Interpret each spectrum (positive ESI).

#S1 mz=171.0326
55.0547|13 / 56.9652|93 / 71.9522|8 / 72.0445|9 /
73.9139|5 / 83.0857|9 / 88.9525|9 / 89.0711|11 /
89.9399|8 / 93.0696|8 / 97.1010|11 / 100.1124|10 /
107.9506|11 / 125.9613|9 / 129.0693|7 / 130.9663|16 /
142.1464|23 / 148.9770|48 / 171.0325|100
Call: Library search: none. No formula scored well. Small ions: 93.0696 C7H9+, 55.0547 C4H7+. RT = 3.7 min

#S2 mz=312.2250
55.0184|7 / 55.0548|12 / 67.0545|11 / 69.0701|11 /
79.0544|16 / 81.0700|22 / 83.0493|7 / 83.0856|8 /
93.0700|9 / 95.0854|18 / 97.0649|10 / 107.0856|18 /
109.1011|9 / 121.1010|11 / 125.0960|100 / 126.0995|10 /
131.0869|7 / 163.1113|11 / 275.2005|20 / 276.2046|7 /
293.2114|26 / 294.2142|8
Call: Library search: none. No formula scored well. Small ions: 109.1011 C8H13+, 107.0856 C8H11+, 97.0649 C6H9O+, 95.0854 C7H11+, 93.0700 C7H9+, 83.0856 C6H11+, 83.0493 C5H7O+, 81.0700 C6H9+, 79.0544 C6H7+, 69.0701 C5H9+, 67.0545 C5H7+. RT = 3.7 min

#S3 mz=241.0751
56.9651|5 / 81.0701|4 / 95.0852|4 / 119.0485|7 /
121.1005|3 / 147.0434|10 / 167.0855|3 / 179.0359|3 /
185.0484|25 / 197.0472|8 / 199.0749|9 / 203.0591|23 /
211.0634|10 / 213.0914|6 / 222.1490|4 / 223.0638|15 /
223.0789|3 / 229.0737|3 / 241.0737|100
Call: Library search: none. No formula scored well. Losses from the precursor: H2O to 223.0638. Small ions: 95.0852 C7H11+, 81.0701 C6H9+. RT = 3.7 min

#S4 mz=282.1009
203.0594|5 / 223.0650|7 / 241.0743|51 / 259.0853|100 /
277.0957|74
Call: Reads as metal adduct ion. RT = 3.7 min

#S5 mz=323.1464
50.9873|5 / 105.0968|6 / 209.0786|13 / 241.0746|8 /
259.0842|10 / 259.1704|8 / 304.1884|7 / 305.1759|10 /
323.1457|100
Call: Tentative composition C15H24NaO6+. This scan alone may not settle the call. RT = 3.6 min

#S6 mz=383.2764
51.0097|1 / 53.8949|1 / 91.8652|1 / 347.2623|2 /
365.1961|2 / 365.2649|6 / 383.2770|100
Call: Likely formula C20H40O5 ([M+Na]+, ion C20H40NaO5+). RT = 3.6 min

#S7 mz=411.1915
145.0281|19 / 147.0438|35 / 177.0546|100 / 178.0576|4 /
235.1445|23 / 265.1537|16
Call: Likely COc1cc(C=CC(=O)NCCCCNC(=O)C=Cc2ccc(O)cc2)ccc1O (C23H26N2O5, [M+H]+). RT = 3.7 min.
Candidates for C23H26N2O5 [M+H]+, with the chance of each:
- COc1cc(C=CC(=O)NCCCCNC(=O)C=Cc2ccc(O)cc2)ccc1O 72%
- Coumaroyl feruloylputrescine, COc1cc(C=CC(=O)N(CCCCN)C(=O)C=Cc2ccc(O)cc2)ccc1O 4%
- none of these 24%
Peak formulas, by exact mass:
- m/z 145.0281 C9H5O2+
- m/z 147.0438 C9H7O2+ coumaroyl acylium
- m/z 177.0546 C10H9O3+ feruloyl acylium
- m/z 235.1445 C13H19N2O2+ from *NCCCCNC(=O)C=Cc1ccc(O)cc1
- m/z 265.1537 C14H21N2O3+

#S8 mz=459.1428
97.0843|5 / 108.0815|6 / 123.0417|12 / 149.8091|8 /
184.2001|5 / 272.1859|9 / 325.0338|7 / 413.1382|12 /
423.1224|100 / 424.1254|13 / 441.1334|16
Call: Tentative composition C27H23O7+. Another ion of the same compound would help confirm this. RT = 3.6 min.
Peak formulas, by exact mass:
- m/z 325.0338 C17H9O7+
- m/z 413.1382 C26H21O5+ loss of CH2O2
- m/z 423.1224 C27H19O5+ loss of 2 H2O
- m/z 441.1334 C27H21O6+ loss of H2O

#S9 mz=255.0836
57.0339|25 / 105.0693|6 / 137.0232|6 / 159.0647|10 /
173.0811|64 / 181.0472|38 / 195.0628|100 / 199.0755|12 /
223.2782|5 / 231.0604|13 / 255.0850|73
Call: Tentatively 1,3-diacetyloxypropan-2-yl propanoate, CCC(=O)OC(COC(C)=O)COC(C)=O or a related isomer (C10H16O6, [M+Na]+). Likely class: Glycerolipids. RT = 3.6 min.
Candidates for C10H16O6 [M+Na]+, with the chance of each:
- 1,3-diacetyloxypropan-2-yl propanoate, CCC(=O)OC(COC(C)=O)COC(C)=O 23%
- Glycerol 1-propanoate diacetate, CCC(=O)OCC(COC(C)=O)OC(C)=O 16%
- none of these 61%
Peak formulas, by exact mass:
- m/z 57.0339 C3H5O+
- m/z 105.0693 C8H9+
- m/z 137.0232 C7H5O3+
- m/z 159.0647 C7H11O4+ loss of C3H5NaO2
- m/z 173.0811 C8H13O4+ loss of C2H3NaO2
- m/z 181.0472 C7H10NaO4+ loss of C3H6O2
- m/z 195.0628 C8H12NaO4+ loss of C2H4O2
- m/z 255.0850 precursor

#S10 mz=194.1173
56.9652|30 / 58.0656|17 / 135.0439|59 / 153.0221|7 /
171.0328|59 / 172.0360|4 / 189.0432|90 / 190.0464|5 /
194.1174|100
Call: Composition C11H16NO2+; not identified further. Some main peaks are unassigned, so the spectrum may be mixed. RT = 3.7 min

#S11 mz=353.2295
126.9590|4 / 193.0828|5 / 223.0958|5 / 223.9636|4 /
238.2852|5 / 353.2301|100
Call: Tentative composition C18H34NaO5+. RT = 3.7 min

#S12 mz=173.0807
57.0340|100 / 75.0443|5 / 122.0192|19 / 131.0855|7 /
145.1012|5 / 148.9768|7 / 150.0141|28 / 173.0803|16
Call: Tentative composition C8H13O4+. RT = 3.6 min.
Peak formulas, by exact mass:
- m/z 57.0340 C3H5O+
- m/z 75.0443 C3H7O2+ loss of C5H6O2
- m/z 173.0803 precursor

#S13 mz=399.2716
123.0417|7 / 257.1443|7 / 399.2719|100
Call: Likely formula C20H40O6 ([M+Na]+, ion C20H40NaO6+). Likely class: Fatty Acyls. This scan alone may not settle the call. RT = 3.8 min.
Peak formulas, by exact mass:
- m/z 123.0417 C5H8NaO2+
- m/z 399.2719 precursor

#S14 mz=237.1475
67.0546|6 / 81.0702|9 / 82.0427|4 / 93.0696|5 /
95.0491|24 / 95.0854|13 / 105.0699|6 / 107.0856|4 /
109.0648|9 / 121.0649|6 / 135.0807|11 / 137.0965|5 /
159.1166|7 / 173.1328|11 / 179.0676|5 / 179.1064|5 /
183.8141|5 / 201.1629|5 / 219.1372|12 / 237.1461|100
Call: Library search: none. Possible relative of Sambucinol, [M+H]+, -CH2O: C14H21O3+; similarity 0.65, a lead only. No formula scored well. Losses from the precursor: H2O to 219.1372. Small ions: 173.1328 C13H17+, 159.1166 C12H15+, 137.0965 C9H13O+, 135.0807 C9H11O+, 121.0649 C8H9O+, 109.0648 C7H9O+, 107.0856 C8H11+, 105.0699 C8H9+, 95.0854 C7H11+, 95.0491 C6H7O+, 93.0696 C7H9+, 81.0702 C6H9+, 67.0546 C5H7+. RT = 3.7 min

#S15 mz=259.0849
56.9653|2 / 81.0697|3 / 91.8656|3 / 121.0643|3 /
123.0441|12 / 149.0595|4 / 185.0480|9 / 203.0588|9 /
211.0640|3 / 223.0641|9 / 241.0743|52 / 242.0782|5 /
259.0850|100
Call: Reads as metal adduct ion. RT = 3.7 min

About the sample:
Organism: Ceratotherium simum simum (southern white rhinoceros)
Mass spectrometer: Q Exactive
Preparation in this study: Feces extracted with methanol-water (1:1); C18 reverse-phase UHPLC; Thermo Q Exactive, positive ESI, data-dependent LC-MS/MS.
Sample metadata: sex: female; setting: zoo; health: healthy; material: feces; extract: methanol-water (1:1); method: C18 reverse phase, positive ESI, Q Exactive; latitude and longitude as deposited: 32.88 N, 117.23 W
Dataset: SD Zoo - Rhino fecal samples 2019
Accession: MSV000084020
